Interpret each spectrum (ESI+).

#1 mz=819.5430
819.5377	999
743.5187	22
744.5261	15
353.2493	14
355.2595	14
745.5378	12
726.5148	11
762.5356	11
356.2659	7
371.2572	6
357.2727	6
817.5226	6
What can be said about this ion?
Ion formula probably C48H76NaO9+. Estimated probability 0.72. RT 7.0 min.
Peak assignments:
355.2595 C22H36NaO2+
371.2572 C24H35O3+
743.5187 C46H72NaO6+ loss of C2H4O3
744.5261 C46H73NaO6+•
745.5378 C46H74NaO6+ loss of C2H2O3
819.5377 C48H76NaO9+ (precursor)
Possible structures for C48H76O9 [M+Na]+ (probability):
CCCCCC1CCCC12CCC(C1(C)CCC(O)C3(C(O)CCC(C)CCCc4ccccc4)C1C(OC(=O)CO)CC(C)C3(O)CCC(=CC(=O)O)CO)C2 (in silico), p=0.18
none of these, p=0.82

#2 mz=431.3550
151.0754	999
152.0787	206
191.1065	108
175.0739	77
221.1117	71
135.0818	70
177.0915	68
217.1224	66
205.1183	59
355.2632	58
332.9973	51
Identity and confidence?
Ion formula probably C28H47O3+. A better scan would help confirm this. Estimated probability 0.77. RT 7.5 min.
Peak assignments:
151.0754 C9H11O2+
177.0915 C11H13O2+
191.1065 C12H15O2+
217.1224 C14H17O2+
Possible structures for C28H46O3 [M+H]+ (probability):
Cc1c(O)cc2c(c1C)OC(C)(C(=O)CCC(C)CCCC(C)CCCC(C)C)CC2 (in silico), p=0.05
Cc1c(O)cc2c(c1C)OC(C)(CCCC(C)CCCC(C)CCCC(C)C)CC2=O, p=0.04
Cc1cc(O)c(C=O)c2c1OC(C)(CCCC(C)CCCC(C)CCCC(C)C)CC2, p=0.03
none of these, p=0.88

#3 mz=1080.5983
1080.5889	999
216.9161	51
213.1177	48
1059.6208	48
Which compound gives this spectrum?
Ion formula probably C56H83N9NaO9S+. Another ion of the same compound would help confirm this. RT 6.9 min.

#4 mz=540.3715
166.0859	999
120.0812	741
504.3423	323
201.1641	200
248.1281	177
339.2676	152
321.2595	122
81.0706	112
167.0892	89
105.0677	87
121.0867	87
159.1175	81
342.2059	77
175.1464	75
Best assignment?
Tentatively Phe-DCA, CC(CCC(=O)NC(Cc1ccccc1)C(=O)O)C1CCC2C3CCC4CC(O)CCC4(C)C3CC(O)C12C (C33H49NO5, [M+H]+). Estimated probability 0.69. RT 6.2 min.
Peak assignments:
81.0706 C6H9+
120.0812 C8H10N+
159.1175 C12H15+
166.0859 C9H12NO2+
201.1641 C15H21+
248.1281 C14H18NO3+
339.2676 C24H35O+
342.2059 C21H28NO3+
Possible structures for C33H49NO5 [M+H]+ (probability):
Phe-DCA, CC(CCC(=O)NC(Cc1ccccc1)C(=O)O)C1CCC2C3CCC4CC(O)CCC4(C)C3CC(O)C12C, p=0.69
Phenylalanine conjugated chenodeoxycholic acid, CC(CCC(=O)NC(Cc1ccccc1)C(=O)O)C1CCC2C3C(O)CC4CC(O)CCC4(C)C3CCC12C, p=0.04
none of these, p=0.27

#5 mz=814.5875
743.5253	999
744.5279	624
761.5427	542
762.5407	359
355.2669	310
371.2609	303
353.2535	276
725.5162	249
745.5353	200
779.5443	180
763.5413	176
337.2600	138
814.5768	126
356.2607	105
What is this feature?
Ion formula probably C48H80NO9+. Another ion of the same compound would help confirm this. Estimated probability 0.70. RT 7.0 min.
Peak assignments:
337.2600 C20H35NO3+•
353.2535 C17H37O7+
371.2609 C27H33N+•
725.5162 C48H69O5+ loss of H11NO4
743.5253 C48H71O6+ loss of H9NO3
761.5427 C44H75NO9+•
762.5407 C48H74O7+•
779.5443 C48H75O8+ loss of H2O + NH3
814.5768 C48H80NO9+ (precursor)

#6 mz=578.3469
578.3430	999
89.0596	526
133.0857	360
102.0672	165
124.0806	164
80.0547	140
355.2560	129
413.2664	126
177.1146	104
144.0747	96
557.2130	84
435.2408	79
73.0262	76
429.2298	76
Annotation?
Likely Phe-CA, CC(CCC(=O)NC(Cc1ccccc1)C(=O)O)C1CCC2C3C(O)CC4CC(O)CCC4(C)C3CC(O)C12C or a close isomer (C33H49NO6, [M+Na]+). A better scan would help confirm this. Estimated probability 0.86. RT 5.6 min.
Possible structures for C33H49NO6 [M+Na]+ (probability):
Phe-CA, CC(CCC(=O)NC(Cc1ccccc1)C(=O)O)C1CCC2C3C(O)CC4CC(O)CCC4(C)C3CC(O)C12C, p=0.22
none of these, p=0.78

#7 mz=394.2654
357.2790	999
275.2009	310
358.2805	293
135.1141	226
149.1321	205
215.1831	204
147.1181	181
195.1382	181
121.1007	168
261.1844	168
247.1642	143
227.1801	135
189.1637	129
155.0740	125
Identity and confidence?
Low-mass fragments fit 149.1321 C11H17+, 121.1007 C9H13+. RT 6.0 min.

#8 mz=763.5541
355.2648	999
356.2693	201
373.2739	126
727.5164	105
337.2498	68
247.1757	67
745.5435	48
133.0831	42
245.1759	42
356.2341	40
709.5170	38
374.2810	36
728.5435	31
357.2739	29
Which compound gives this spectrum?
Ion formula probably C48H75O7+. Another ion of the same compound would help confirm this. RT 7.4 min.

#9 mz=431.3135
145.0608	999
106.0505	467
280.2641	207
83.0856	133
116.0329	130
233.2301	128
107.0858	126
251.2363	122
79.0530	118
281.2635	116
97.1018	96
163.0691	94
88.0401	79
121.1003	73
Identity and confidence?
Tentatively N-3-hydroxy-13-methyl-hexadecanoyl glycyl-serine, CC(C)CCCCCCCCCCCC(O)CC(=O)NCC(=O)NC(CO)C(=O)O or a related isomer (C22H42N2O6, [M+H]+). Estimated probability 0.61. RT 6.5 min.
Peak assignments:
83.0856 C6H11+
88.0401 C3H6NO2+
97.1018 C7H13+
106.0505 C3H8NO3+
107.0858 C8H11+
121.1003 C9H13+
145.0608 C5H9N2O3+
251.2363 C17H31O+
280.2641 C18H34NO+
Possible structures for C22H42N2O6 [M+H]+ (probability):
N-3-hydroxy-13-methyl-hexadecanoyl glycyl-serine, CC(C)CCCCCCCCCCCC(O)CC(=O)NCC(=O)NC(CO)C(=O)O, p=0.61
CCCCCCCCCCCCCCC(O)CC(=O)NCC(=O)NC(CO)C(=O)O (in silico), p=0.04
none of these, p=0.35

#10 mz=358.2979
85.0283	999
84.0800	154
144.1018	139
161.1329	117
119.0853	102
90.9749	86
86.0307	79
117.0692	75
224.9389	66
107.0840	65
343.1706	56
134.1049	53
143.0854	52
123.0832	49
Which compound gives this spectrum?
Ion formula probably C20H40NO4+. Estimated probability 0.73. RT 5.8 min.
Peak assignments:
84.0800 C5H10N+
85.0283 C4H5O2+
117.0692 C9H9+
119.0853 C9H11+
143.0854 C11H11+
144.1018 C7H14NO2+
161.1329 C12H17+

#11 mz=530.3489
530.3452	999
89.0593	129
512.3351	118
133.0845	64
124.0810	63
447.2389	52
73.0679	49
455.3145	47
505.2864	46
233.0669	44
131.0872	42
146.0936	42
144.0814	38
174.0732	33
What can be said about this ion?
Neutral losses: H2O to 512.3351, C2H5NO2 to 455.3145. Low-mass fragments fit 144.0814 C10H10N+, 89.0593 C4H9O2+. Often a marker: 89.0593 (polyethylene glycol unit); isomers are possible. RT 5.6 min.

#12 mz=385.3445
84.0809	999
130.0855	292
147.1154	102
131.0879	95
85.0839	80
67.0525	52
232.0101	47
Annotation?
Likely formula C22H44N2O3 ([M+H]+, ion C22H45N2O3+). Class: Carboxylic acids and derivatives. Estimated probability 0.96. RT 6.3 min.
Peak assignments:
84.0809 C5H10N+
130.0855 C6H12NO2+
Possible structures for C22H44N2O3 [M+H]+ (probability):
2-amino-6-(hexadecanoylamino)hexanoic acid, CCCCCCCCCCCCCCCC(=O)NCCCCC(N)C(=O)O, p=0.18
Lys-C16:0, CCCCCCCCCCCCCCCC(=O)NC(CCCCN)C(=O)O, p=0.12
none of these, p=0.70

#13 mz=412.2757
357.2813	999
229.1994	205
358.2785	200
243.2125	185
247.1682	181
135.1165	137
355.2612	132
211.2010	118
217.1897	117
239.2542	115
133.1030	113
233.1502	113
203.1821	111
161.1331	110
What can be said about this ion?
Low-mass fragments fit 135.1165 C10H15+. RT 6.0 min.

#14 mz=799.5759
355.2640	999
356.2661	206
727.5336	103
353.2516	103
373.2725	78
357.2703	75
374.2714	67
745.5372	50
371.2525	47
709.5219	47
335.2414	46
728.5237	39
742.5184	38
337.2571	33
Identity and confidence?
Tentatively CC(CCC(=O)OC1CCC2(C)C(C1)CC(O)C1C2CC(O)C2(C)C(C(C)CCC(=O)O)CCC12)C1CCC2C3C(O)CC4CC(O)CCC4(C)C3CC(O)C12C or a related isomer (C48H78O9, [M+H]+). Estimated probability 0.51. RT 6.8 min.
Peak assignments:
335.2414 C17H35O6+
353.2516 C17H37O7+
355.2640 C24H35O2+
373.2725 C24H37O3+
709.5219 C41H73O9+ loss of C7H6
745.5372 C48H73O6+ loss of 3 H2O
Possible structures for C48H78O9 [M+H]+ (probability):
CC(CCC(=O)OC1CCC2(C)C(C1)CC(O)C1C2CC(O)C2(C)C(C(C)CCC(=O)O)CCC12)C1CCC2C3C(O)CC4CC(O)CCC4(C)C3CC(O)C12C, p=0.38
CC(CCC(=O)OC(=O)CCC(C)C1CCC2C3C(O)CC4CC(O)CCC4(C)C3CC(O)C12C)C1CCC2C3C(O)CC4CC(O)CCC4(C)C3CC(O)C12C, p=0.32
none of these, p=0.30

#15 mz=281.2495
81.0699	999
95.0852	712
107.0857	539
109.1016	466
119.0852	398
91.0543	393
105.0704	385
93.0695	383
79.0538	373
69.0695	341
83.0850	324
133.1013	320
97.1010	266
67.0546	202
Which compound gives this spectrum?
Tentatively the lipid FA 18:1;O (C18H34O3, [M+H-H2O]+). Estimated probability 0.56. RT 6.8 min.
Peak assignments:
67.0546 C5H7+
69.0695 C5H9+
79.0538 C6H7+
81.0699 C6H9+
83.0850 C6H11+
91.0543 C7H7+
93.0695 C7H9+
95.0852 C7H11+
97.1010 C7H13+
105.0704 C8H9+
107.0857 C8H11+
109.1016 C8H13+
119.0852 C9H11+
133.1013 C10H13+

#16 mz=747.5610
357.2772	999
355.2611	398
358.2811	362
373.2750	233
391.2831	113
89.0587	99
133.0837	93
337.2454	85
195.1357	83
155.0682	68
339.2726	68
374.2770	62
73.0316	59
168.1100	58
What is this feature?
Ion formula probably C48H75O6+. Another ion of the same compound would help confirm this. Estimated probability 0.71. RT 5.6 min.
Peak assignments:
357.2772 C24H37O2+
373.2750 C24H37O3+
391.2831 C24H39O4+

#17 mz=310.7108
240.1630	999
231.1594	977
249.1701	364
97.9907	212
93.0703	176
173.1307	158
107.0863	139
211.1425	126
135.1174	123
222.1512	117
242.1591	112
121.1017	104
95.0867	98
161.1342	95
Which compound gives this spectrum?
Low-mass fragments fit 93.0703 C7H9+. RT 7.3 min.

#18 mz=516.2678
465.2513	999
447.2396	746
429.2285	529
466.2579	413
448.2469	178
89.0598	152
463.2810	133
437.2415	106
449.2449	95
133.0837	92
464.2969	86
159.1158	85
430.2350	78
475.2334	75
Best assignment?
Low-mass fragments fit 89.0598 C4H9O2+. Often a marker: 89.0598 (polyethylene glycol unit); isomers are possible. RT 5.6 min.

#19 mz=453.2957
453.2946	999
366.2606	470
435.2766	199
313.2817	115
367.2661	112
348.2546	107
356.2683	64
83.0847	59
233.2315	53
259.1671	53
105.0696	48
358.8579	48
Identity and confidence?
Likely formula C22H42N2O6 ([M+Na]+, ion C22H42N2NaO6+). RT 6.5 min.

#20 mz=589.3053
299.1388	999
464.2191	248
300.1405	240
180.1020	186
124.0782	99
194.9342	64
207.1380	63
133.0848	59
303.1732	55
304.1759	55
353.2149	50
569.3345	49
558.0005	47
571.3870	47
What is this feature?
Tentatively C=CC1=C(C)C(Cc2[nH]c(Cc3[nH]c(C=C4NC(=O)C(C)=C4CC)c(C)c3CCC(=O)O)c(CCC(=O)O)c2C)NC1=O or a related isomer (C33H40N4O6, [M+H]+). Estimated probability 0.51. RT 7.0 min.
Peak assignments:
180.1020 C10H14NO2+
207.1380 C13H19O2+
299.1388 C17H19N2O3+
303.1732 C22H23O+
304.1759 C14H26NO6+

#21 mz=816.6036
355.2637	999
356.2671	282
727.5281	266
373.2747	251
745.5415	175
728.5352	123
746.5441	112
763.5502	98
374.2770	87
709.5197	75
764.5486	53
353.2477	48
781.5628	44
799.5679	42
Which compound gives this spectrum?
Likely formula C48H78O9 ([M+NH4]+, ion C48H82NO9+). Estimated probability 0.71. RT 7.4 min.
Peak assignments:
353.2477 C24H33O2+
355.2637 C24H35O2+
373.2747 C24H37O3+
727.5281 C48H71O5+ loss of H11NO4
728.5352 C48H72O5+•
745.5415 C48H73O6+ loss of H9NO3
746.5441 C48H74O6+•
763.5502 C48H75O7+ loss of 2 H2O + NH3
764.5486 C47H74NO7+ loss of CH8O2
781.5628 C48H77O8+ loss of H2O + NH3
799.5679 C48H79O9+ loss of NH3
Possible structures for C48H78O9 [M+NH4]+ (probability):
CC(CCC(=O)OC1CCC2(C)C(C1)CC(O)C1C2CC(O)C2(C)C(C(C)CCC(=O)O)CCC12)C1CCC2C3C(O)CC4CC(O)CCC4(C)C3CC(O)C12C, p=0.45
CC(CCC(=O)OC(=O)CCC(C)C1CCC2C3C(O)CC4CC(O)CCC4(C)C3CC(O)C12C)C1CCC2C3C(O)CC4CC(O)CCC4(C)C3CC(O)C12C, p=0.09
CC(CCC(=O)O)C1CCC2C3C(O)CC4CCCC(C5CC(O)CC6CC(O)C7C8CCC(C(C)CCC(=O)O)C8(C)C(O)CC7C65C)C4(C)C3CC(O)C12C, p=0.06
none of these, p=0.40

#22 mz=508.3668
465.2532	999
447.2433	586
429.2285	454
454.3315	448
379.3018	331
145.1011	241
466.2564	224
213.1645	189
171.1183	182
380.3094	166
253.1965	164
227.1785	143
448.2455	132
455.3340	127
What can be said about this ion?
Ion formula C29H50NO6+; adduct and structure open. A better scan would help confirm this. Some main peaks are unassigned, so the spectrum may be mixed. RT 5.5 min.

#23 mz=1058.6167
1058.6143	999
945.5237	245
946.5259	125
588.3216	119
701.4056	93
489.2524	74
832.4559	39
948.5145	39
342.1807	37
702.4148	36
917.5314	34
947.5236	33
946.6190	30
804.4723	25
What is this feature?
Tentatively Cyclolinopeptide B, CCC(C)C1NC(=O)C(C(C)C)NC(=O)C(Cc2ccccc2)NC(=O)C(Cc2ccccc2)NC(=O)C2CCCN2C(=O)C2CCCN2C(=O)C(C(C)CC)NC(=O)C(CC(C)C)NC(=O)C(CCSC)NC1=O or a related isomer (C56H83N9O9S, [M+H]+). Estimated probability 0.57. RT 6.9 min.
Peak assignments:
945.5237 C50H73N8O8S+
946.5259 C54H72N7O6S+
946.6190 C53H84N7O6S+
947.5236 C53H71N8O6S+
1058.6143 C56H84N9O9S+ (precursor)
Possible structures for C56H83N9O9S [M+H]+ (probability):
Cyclolinopeptide B, CCC(C)C1NC(=O)C(C(C)C)NC(=O)C(Cc2ccccc2)NC(=O)C(Cc2ccccc2)NC(=O)C2CCCN2C(=O)C2CCCN2C(=O)C(C(C)CC)NC(=O)C(CC(C)C)NC(=O)C(CCSC)NC1=O, p=0.57
CCC(C)C1NC(=O)C(CCSC)NC(=O)C(C(C)CC)NC(=O)C(C(C)C)NC(=O)C(Cc2ccccc2)NC(=O)C(Cc2ccccc2)NC(=O)C2CCCN2C(=O)C2CCCN2C(=O)C(C(C)CC)NC1=O, p=0.10
none of these, p=0.33

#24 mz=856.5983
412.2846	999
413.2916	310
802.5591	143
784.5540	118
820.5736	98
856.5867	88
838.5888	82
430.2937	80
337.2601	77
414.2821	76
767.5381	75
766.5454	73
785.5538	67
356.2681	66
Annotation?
Tentatively CC(CCC(=O)OC1CCC2(C)C(C1)CC(O)C1C2CC(O)C2(C)C(C(C)CCC(=O)NCC(=O)O)CCC12)C1CCC2C3C(O)CC4CC(O)CCC4(C)C3CC(O)C12C or a related isomer (C50H81NO10, [M+H]+). Estimated probability 0.51. RT 6.9 min.
Peak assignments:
412.2846 C26H38NO3+
413.2916 C26H39NO3+•
430.2937 C26H40NO4+
766.5454 C43H76NO10+ loss of C7H6
785.5538 C47H77O9+ loss of C3H5NO
802.5591 C50H76NO7+ loss of 3 H2O
820.5736 C50H78NO8+ loss of 2 H2O
Possible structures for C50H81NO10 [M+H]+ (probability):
CC(CCC(=O)OC1CCC2(C)C(C1)CC(O)C1C2CC(O)C2(C)C(C(C)CCC(=O)NCC(=O)O)CCC12)C1CCC2C3C(O)CC4CC(O)CCC4(C)C3CC(O)C12C, p=0.31
CC(CCC(=O)NCC(=O)OC1CCC2(C)C(C1)CC(O)C1C2CC(O)C2(C)C(C(C)CCC(=O)O)CCC12)C1CCC2C3C(O)CC4CC(O)CCC4(C)C3CC(O)C12C, p=0.27
none of these, p=0.42

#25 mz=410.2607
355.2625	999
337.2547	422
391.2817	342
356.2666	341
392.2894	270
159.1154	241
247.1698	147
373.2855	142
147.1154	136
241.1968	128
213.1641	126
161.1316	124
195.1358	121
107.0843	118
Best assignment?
Low-mass fragments fit 161.1316 C12H17+. RT 5.5 min.

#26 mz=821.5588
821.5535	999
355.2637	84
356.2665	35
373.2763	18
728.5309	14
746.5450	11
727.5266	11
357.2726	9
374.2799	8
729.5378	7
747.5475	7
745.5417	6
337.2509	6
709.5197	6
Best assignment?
Likely formula C48H78O9 ([M+Na]+, ion C48H78NaO9+). Another ion of the same compound would help confirm this. Estimated probability 0.82. RT 7.4 min.
Peak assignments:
355.2637 C24H35O2+
728.5309 C46H73NaO5+•
745.5417 C48H73O6+ loss of H5NaO3
821.5535 C48H78NaO9+ (precursor)

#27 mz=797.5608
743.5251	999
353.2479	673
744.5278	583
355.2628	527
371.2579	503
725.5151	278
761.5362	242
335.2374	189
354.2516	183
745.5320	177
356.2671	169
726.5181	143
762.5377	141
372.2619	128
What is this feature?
Ion formula probably C48H77O9+. Estimated probability 0.55. RT 7.0 min.
Peak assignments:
335.2374 C24H31O+
353.2479 C24H33O2+
355.2628 C24H35O2+
371.2579 C24H35O3+
725.5151 C48H69O5+ loss of H8O4
726.5181 C48H70O5+•
743.5251 C48H71O6+ loss of 3 H2O
761.5362 C48H73O7+ loss of 2 H2O
Possible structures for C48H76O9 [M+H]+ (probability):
CC(CCC(=O)OC1CCC2(C)C(C1)CC(O)C1C2CC(O)C2(C)C(C(C)CCC(=O)O)CCC12)C1CCC2C3C(=O)CC4CC(O)CCC4(C)C3CC(O)C12C (in silico), p=0.19
none of these, p=0.81

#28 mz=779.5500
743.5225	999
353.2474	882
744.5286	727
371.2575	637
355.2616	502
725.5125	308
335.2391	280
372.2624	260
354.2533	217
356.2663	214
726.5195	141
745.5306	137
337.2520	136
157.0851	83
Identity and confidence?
Ion formula probably C48H75O8+. Estimated probability 0.70. RT 6.7 min.
Peak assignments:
157.0851 C8H13O3+
337.2520 C24H33O+
353.2474 C24H33O2+
355.2616 C24H35O2+
371.2575 C24H35O3+
725.5125 C48H69O5+ loss of 3 H2O
726.5195 C48H70O5+•
743.5225 C48H71O6+ loss of 2 H2O
744.5286 C48H72O6+•

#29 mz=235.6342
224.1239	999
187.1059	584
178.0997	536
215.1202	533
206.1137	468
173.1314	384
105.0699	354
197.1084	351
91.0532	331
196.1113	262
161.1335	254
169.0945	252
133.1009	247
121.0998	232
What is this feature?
Unknown. RT 5.6 min.

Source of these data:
Organism: Homo sapiens
Mass spectrometer: maXis
Preparation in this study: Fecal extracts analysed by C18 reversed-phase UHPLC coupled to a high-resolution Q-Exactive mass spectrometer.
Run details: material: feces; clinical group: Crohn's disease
Project: IBD Severity Part 2 Human Samples
Tags: Human, IBD, Fecal, Serum
